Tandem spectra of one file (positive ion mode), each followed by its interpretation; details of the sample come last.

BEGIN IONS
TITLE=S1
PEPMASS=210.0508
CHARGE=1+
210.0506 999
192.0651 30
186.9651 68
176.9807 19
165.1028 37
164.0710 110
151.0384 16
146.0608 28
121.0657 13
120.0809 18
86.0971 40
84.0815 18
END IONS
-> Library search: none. No confident formula. Retention time: 0.9 min.

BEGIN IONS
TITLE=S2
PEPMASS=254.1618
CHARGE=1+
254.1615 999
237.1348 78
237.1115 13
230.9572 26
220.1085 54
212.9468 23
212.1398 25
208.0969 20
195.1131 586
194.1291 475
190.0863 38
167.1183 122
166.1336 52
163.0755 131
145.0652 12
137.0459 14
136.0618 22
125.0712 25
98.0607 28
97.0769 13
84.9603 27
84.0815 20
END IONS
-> Tentatively Verpacamide A, NC(N)=NCCCC1NC(=O)C2CCCN2C1=O or a related isomer (C11H19N5O2, [M+H]+). (p = 0.56). Retention time: 0.7 min.
Possible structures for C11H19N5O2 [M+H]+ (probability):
  Verpacamide A, NC(N)=NCCCC1NC(=O)C2CCCN2C1=O (0.56)
  other (0.44)
Peaks:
  254.1615 = precursor
  237.1348 = C11H17N4O2+
  212.1398 = C10H18N3O2+
  195.1131 = C10H15N2O2+
  194.1291 = C10H16N3O+
  167.1183 = C9H15N2O+
  166.1336 = C9H16N3+
  125.0712 = C6H9N2O+
  98.0607 = C5H8NO+

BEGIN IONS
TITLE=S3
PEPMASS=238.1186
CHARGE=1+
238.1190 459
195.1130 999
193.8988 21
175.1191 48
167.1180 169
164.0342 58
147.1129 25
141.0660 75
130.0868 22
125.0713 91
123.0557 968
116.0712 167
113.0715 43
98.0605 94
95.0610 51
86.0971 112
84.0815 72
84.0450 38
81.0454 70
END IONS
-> Likely formula C11H15N3O3 ([M+H]+, ion C11H16N3O3+). (p = 0.81). Retention time: 0.7 min.
Possible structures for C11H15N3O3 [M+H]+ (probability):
  O=C(O)C1CCCN1C(=O)CCc1c[nH]cn1 (in silico) (0.20)
  other (0.80)
Peaks:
  238.1190 = precursor
  195.1130 = C10H15N2O2+
  167.1180 = C9H15N2O+
  164.0342 = C8H6NO3+
  141.0660 = C6H9N2O2+
  125.0713 = C6H9N2O+
  123.0557 = C6H7N2O+
  116.0712 = C5H10NO2+
  113.0715 = C5H9N2O+
  98.0605 = C5H8NO+
  95.0610 = C5H7N2+
  86.0971 = C5H12N+
  84.0815 = C5H10N+
  81.0454 = C4H5N2+

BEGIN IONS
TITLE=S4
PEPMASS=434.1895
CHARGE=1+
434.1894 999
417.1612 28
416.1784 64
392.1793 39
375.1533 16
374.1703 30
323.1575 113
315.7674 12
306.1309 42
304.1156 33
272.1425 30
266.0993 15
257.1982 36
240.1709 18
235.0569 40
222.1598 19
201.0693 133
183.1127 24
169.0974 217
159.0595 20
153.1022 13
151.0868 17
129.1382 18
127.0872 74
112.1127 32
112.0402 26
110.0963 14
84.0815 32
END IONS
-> Likely formula C17H31N5O4S2 ([M+H]+, ion C17H32N5O4S2+). (p = 0.84). Retention time: 0.9 min.
Peaks:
  434.1894 = precursor
  416.1784 = C17H30N5O3S2+
  392.1793 = C15H30N5O3S2+
  375.1533 = C15H27N4O3S2+
  323.1575 = C12H27N4O2S2+
  306.1309 = C12H24N3O2S2+
  304.1156 = C12H22N3O2S2+
  272.1425 = C12H22N3O2S+
  266.0993 = C9H20N3O2S2+
  257.1982 = C12H25N4O2+
  240.1709 = C12H22N3O2+
  235.0569 = C8H15N2O2S2+
  222.1598 = C12H20N3O+
  201.0693 = C8H13N2O2S+
  183.1127 = C9H15N2O2+
  169.0974 = C8H13N2O2+
  159.0595 = C6H11N2OS+
  153.1022 = C8H13N2O+
  151.0868 = C8H11N2O+
  129.1382 = C7H17N2+
  127.0872 = C6H11N2O+
  112.1127 = C7H14N+
  112.0402 = C5H6NO2+
  110.0963 = C7H12N+
  84.0815 = C5H10N+

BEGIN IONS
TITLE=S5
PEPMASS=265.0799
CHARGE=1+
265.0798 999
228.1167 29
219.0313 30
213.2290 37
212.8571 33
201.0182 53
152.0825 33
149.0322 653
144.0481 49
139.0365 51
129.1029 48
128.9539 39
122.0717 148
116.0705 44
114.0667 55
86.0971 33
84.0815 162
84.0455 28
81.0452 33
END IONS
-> Tentatively Thymidine, Cc1cn(C2CC(O)C(CO)O2)c(=O)[nH]c1=O (C10H14N2O5, [M+Na]+). This scan alone may not settle the call. (p = 0.63). Retention time: 0.9 min.
Possible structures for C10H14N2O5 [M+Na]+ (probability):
  Thymidine, Cc1cn(C2CC(O)C(CO)O2)c(=O)[nH]c1=O (0.63)
  Cc1cn(C2OCC(O)C2CO)c(=O)nc1O (0.04)
  other (0.33)
Peaks:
  265.0798 = precursor
  149.0322 = C5H6N2NaO2+
  139.0365 = C5H8NaO3+
  129.1029 = C6H13N2O+
  116.0705 = C5H10NO2+
  86.0971 = C5H12N+
  84.0815 = C5H10N+
  84.0455 = C4H6NO+
  81.0452 = C4H5N2+

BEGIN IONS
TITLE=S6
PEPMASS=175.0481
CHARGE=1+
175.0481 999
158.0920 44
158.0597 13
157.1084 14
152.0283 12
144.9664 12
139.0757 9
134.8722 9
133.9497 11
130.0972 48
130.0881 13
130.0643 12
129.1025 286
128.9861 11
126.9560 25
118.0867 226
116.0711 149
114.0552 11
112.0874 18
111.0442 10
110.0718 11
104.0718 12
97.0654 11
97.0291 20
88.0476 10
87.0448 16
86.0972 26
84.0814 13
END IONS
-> Composition C7H8N2NaO2+; not identified further. Another ion of the same compound would help confirm this. Retention time: 0.6 min.

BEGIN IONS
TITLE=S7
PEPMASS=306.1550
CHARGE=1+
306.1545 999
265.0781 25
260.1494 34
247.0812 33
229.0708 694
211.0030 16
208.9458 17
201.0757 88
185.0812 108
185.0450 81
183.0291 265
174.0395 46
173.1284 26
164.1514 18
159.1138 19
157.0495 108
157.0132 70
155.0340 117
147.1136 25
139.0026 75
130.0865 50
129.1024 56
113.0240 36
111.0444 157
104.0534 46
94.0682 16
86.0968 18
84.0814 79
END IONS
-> Tentative composition C13H24NO7+. This scan alone may not settle the call. (p = 0.79). Retention time: 0.8 min.
Peaks:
  306.1545 = precursor
  260.1494 = C12H22NO5+
  247.0812 = C10H15O7+
  229.0708 = C10H13O6+
  201.0757 = C9H13O5+
  185.0812 = C9H13O4+
  174.0395 = C6H8NO5+
  157.0495 = C7H9O4+
  157.0132 = C6H5O5+
  155.0340 = C7H7O4+
  130.0865 = C6H12NO2+
  113.0240 = C5H5O3+
  111.0444 = C6H7O2+
  84.0814 = C5H10N+

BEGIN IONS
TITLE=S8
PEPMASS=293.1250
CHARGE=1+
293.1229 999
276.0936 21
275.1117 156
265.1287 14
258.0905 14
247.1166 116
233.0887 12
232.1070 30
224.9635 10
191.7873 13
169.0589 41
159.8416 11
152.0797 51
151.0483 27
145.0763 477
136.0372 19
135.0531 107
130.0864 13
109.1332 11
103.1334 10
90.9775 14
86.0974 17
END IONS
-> Tentative composition C11H18N4NaO4+. (p = 0.60). Retention time: 0.9 min.
Peaks:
  293.1229 = precursor
  275.1117 = C11H16N4NaO3+
  247.1166 = C10H16N4NaO2+
  232.1070 = C10H15N3NaO2+
  169.0589 = C5H10N2NaO3+
  152.0797 = C5H11N3NaO+
  151.0483 = C5H8N2NaO2+
  145.0763 = C9H9N2+
  135.0531 = C5H8N2NaO+

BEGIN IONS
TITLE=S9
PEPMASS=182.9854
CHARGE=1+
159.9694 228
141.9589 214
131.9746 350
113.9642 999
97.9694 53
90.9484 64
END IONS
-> Likely inorganic or metal-containing ion. (p = 0.80). Retention time: 1.3 min.

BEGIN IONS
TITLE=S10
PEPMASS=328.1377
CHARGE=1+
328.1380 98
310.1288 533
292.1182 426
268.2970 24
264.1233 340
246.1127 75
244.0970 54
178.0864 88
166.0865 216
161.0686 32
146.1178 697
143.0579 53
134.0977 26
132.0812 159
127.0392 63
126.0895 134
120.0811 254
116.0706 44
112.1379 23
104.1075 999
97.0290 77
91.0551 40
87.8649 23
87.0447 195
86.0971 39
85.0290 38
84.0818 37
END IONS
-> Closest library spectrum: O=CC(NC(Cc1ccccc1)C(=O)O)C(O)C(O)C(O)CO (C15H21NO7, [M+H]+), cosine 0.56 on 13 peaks; too weak to name it. Candidate ion formulas, none certain: C15H22NO7+, score 0.82. The first would be C15H21NO7 as [M+H]+. Assuming C15H22NO7+: peaks explained: 310.1288 C15H20NO6+, 292.1182 C15H18NO5+, 264.1233 C14H18NO4+, 246.1127 C14H16NO3+, 244.0970 C14H14NO3+, 178.0864 C10H12NO2+, 166.0865 C9H12NO2+, 146.1178 C7H16NO2+, 132.0812 C9H10N+, 127.0392 C6H7O3+, 120.0811 C8H10N+, 116.0706 C5H10NO2+, 104.1075 C5H14NO+, 97.0290 C5H5O2+, 87.0447 C4H7O2+. Neutral losses: H2O to 310.1288, 2 H2O to 292.1182, CH2O2 + H2O to 264.1233. Retention time: 0.9 min.

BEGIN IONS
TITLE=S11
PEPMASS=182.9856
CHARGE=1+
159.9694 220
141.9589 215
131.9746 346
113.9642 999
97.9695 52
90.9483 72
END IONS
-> Likely inorganic or metal-containing ion. (p = 0.80). Retention time: 1.7 min.

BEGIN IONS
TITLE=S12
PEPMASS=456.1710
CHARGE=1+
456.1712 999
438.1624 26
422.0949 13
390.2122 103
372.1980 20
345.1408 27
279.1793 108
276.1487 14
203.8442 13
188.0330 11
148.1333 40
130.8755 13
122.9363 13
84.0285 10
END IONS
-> Likely formula C17H31N5O4S2 ([M+Na]+, ion C17H31N5NaO4S2+). Another ion of the same compound would help confirm this. (p = 0.81). Retention time: 0.8 min.
Peaks:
  456.1712 = precursor
  438.1624 = C17H29N5NaO3S2+
  390.2122 = C17H29N5NaO4+
  372.1980 = C17H30N3O4S+
  279.1793 = C12H24N4NaO2+
  148.1333 = C7H18NO2+

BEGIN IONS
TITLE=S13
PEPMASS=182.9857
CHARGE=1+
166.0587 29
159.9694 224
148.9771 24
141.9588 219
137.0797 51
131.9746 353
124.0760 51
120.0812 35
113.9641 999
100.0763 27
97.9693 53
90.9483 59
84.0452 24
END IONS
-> Likely inorganic or metal-containing ion. (p = 0.80). Retention time: 0.7 min.

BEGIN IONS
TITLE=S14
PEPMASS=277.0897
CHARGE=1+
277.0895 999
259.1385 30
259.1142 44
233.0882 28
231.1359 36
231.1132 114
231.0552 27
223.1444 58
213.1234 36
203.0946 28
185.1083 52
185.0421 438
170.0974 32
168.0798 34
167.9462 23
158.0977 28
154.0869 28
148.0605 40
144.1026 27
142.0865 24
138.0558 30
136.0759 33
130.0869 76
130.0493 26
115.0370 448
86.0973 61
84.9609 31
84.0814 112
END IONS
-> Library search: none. No confident formula. Neutral losses: C6H10O5 to 115.0370. By mass alone: 154.0869 C8H12NO2+, 142.0865 C7H12NO2+, 138.0558 C7H8NO2+, 130.0869 C6H12NO2+, 86.0973 C5H12N+, 84.0814 C5H10N+. Often a marker: 84.0814 (lysine or pipecolate immonium); isomers are possible. Retention time: 0.6 min.

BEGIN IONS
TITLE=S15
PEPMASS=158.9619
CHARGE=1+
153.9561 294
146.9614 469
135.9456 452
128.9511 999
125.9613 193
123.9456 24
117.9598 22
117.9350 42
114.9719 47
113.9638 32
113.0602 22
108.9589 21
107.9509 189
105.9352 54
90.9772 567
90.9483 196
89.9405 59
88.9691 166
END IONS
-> Likely inorganic or metal-containing ion. (p = 0.80). Retention time: 1.2 min.

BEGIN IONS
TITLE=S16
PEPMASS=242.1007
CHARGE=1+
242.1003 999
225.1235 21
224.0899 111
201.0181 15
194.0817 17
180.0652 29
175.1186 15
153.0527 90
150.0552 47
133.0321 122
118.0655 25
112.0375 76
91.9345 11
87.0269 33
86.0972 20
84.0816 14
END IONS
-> Tentative composition C9H17NNaO5+. (p = 0.88). Retention time: 1.0 min.
Peaks:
  242.1003 = precursor
  224.0899 = C9H15NNaO4+
  153.0527 = C6H10NaO3+
  150.0552 = C8H8NO2+
  118.0655 = C8H8N+
  112.0375 = C3H7NNaO2+
  86.0972 = C5H12N+
  84.0816 = C5H10N+

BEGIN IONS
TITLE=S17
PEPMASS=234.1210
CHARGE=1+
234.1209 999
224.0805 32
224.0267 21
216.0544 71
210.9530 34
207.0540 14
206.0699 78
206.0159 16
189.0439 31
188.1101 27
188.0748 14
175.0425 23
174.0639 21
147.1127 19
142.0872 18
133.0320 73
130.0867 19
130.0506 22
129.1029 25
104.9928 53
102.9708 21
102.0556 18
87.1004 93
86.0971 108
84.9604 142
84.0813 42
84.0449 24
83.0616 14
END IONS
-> Tentative composition C10H17N3NaO2+. Another ion of the same compound would help confirm this. Retention time: 0.6 min.

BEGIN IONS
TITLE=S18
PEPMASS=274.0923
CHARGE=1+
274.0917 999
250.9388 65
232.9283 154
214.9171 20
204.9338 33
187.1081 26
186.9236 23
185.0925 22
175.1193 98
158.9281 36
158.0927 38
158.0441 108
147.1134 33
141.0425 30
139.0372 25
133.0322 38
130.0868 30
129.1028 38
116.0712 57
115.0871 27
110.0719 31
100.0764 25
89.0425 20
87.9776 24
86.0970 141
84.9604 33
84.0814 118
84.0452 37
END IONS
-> Likely inorganic or metal-containing ion. This scan alone may not settle the call. (p = 0.66). Retention time: 0.7 min.

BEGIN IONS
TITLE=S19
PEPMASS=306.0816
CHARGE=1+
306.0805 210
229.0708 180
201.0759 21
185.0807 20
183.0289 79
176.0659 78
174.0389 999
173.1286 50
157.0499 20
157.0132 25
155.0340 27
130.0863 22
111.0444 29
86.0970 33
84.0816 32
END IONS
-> Likely formula C10H13N5O5 ([M+Na]+, ion C10H13N5NaO5+). This scan alone may not settle the call. (p = 0.88). Retention time: 0.7 min.
Possible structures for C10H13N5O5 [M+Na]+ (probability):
  Guanosine, Nc1nc2c(ncn2C2OC(CO)C(O)C2O)c(=O)[nH]1 (0.23)
  other (0.77)
Peaks:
  306.0805 = precursor
  229.0708 = C9H10N4NaO2+
  174.0389 = C5H5N5NaO+

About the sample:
Source: Mus musculus
Mass spectrometer: Q Exactive
Time: day 82
Material: feces
Extract: methanol-water (4:1)
Method: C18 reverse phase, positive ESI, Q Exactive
Treatment: iron-deficient diet
Health: healthy
Study: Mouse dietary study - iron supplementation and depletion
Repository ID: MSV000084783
